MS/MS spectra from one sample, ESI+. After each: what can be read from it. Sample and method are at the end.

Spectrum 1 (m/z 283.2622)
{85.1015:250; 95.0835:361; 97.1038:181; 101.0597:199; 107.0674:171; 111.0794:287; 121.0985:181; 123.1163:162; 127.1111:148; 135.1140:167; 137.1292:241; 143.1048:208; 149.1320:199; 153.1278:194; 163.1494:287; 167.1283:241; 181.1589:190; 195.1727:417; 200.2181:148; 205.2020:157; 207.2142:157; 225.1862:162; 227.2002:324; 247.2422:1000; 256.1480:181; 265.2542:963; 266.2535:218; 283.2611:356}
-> The ion is C18H35O2+. Retention 8.0 min.

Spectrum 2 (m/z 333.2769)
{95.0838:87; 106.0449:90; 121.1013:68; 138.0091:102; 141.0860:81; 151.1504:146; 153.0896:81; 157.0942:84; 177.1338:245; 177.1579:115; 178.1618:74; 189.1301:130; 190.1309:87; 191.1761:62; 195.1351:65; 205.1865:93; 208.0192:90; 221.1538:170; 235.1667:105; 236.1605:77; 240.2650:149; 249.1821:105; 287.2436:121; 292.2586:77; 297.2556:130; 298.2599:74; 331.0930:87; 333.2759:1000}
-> Mass differences fit 2 H2O to 297.2556. Small ions: 121.1013 C9H13+. Formula: undetermined. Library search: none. Retention 8.0 min.

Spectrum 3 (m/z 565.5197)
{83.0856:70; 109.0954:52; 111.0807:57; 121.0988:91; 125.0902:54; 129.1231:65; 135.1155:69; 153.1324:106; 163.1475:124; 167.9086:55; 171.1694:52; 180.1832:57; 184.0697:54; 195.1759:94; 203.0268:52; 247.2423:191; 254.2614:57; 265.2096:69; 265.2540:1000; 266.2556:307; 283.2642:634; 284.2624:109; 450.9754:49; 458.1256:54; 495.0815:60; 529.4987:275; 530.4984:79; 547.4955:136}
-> Ion formula probably C36H69O4+. A better scan would help confirm this. Retention 8.0 min.

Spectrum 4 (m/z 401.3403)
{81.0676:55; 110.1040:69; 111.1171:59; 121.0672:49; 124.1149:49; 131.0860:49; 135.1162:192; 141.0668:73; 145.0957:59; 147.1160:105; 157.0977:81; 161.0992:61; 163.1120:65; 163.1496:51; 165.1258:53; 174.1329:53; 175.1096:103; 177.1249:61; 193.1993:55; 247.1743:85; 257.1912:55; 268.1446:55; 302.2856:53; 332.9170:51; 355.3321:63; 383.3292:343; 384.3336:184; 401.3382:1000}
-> The ion is C27H45O2+. Retention 8.1 min.

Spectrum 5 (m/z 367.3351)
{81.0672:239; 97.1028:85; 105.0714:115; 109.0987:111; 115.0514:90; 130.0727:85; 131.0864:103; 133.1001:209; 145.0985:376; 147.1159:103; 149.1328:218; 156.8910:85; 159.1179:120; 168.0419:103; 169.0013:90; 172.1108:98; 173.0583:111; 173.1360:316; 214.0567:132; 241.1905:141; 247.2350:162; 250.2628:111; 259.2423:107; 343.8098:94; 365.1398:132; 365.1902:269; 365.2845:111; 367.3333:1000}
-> Ion formula probably C27H43+. Much of the strong signal is not assigned to this ion. Retention 8.3 min.

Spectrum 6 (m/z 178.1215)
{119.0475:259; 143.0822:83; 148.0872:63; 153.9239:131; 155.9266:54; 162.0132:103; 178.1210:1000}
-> The ion is C11H16NO+. A better scan would help confirm this. Retention 8.3 min.

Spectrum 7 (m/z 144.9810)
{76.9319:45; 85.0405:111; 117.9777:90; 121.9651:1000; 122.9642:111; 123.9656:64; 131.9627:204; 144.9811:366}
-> Reads as inorganic or metal-containing ion. Retention 8.8 min.

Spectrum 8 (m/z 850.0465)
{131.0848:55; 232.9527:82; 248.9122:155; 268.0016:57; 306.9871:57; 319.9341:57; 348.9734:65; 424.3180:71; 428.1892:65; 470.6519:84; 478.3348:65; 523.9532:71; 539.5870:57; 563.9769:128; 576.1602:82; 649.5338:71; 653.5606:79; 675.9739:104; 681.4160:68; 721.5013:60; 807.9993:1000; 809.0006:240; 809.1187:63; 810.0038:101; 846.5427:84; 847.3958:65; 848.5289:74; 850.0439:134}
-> Mass differences fit C3H6 to 807.9993. Small ions: 131.0848 C10H11+. Formula: undetermined. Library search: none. Retention 8.8 min.

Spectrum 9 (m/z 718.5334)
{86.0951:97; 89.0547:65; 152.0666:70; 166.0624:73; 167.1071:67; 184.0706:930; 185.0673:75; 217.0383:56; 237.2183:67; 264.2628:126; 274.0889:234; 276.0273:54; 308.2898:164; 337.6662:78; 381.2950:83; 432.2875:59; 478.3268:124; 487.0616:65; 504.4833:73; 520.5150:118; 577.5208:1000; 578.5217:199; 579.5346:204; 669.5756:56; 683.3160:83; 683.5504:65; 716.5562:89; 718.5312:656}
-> The ion is C39H77NO8P+. A better scan would help confirm this. Retention 8.9 min.

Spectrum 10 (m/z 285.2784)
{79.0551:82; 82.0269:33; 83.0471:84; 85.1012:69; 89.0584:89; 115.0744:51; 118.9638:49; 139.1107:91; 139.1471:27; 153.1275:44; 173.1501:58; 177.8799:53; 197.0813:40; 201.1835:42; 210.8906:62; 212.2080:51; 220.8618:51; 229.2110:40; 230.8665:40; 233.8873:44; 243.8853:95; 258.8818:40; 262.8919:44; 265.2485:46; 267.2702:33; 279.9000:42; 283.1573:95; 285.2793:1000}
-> Ion formula probably C18H37O2+. Retention 9.0 min.

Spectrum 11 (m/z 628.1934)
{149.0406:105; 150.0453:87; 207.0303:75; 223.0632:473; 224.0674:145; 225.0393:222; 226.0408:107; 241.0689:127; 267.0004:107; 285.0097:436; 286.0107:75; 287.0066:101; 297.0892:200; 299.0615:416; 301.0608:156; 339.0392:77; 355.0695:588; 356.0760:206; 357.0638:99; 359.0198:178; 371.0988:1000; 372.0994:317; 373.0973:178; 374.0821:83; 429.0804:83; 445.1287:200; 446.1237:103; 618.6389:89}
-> Reads as siloxane background ion. A better scan would help confirm this. Retention 9.3 min.

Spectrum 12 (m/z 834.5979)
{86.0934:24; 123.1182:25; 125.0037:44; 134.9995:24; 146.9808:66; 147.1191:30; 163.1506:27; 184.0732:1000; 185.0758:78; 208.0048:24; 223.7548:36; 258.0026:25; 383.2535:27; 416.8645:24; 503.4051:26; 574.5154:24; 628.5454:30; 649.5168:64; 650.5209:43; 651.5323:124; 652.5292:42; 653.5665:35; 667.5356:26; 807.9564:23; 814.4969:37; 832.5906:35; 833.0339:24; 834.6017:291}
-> Probably PC 40:6, C48H84NO8P, as [M+H]+. Retention 9.3 min.
Annotated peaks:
834.6017 C48H85NO8P+ precursor
652.5292 C42H70NO4+
184.0732 C5H15NO4P+

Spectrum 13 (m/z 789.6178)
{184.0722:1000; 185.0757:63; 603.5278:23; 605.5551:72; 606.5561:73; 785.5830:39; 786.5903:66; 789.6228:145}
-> A weak lead: PC 36:1, C44H86NO8P, [M+H]+. What was isolated is the M+1 isotope of that ion. Retention 9.4 min.

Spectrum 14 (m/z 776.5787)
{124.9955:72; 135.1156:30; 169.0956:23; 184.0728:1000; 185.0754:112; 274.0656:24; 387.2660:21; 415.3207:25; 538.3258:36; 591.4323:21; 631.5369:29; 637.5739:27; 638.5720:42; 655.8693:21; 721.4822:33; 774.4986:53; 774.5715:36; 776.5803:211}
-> A weak lead: PC 34:1;O, C42H82NO9P, [M+H]+. Retention 9.6 min.
Annotated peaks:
776.5803 C42H83NO9P+ precursor
184.0728 C5H15NO4P+

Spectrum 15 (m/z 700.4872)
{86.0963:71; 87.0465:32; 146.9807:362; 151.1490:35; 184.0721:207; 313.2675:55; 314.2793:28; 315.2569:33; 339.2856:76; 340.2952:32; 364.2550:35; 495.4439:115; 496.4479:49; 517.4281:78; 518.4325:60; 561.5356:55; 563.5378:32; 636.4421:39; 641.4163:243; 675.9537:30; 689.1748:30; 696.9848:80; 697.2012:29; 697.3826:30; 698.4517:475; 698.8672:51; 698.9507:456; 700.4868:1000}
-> Ion formula probably C36H72NNaO8P+. A better scan would help confirm this. Retention 10.1 min.

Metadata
Organism: Mus musculus
Acquired on: Bruker impact HD (Q-TOF)
Study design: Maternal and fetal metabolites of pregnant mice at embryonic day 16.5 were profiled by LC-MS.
This injection: time: embryonic day 16.5
Title: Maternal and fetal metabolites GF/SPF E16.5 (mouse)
Tags: Fetomaternal, Germ-Free, Pregnancy, Microbiome
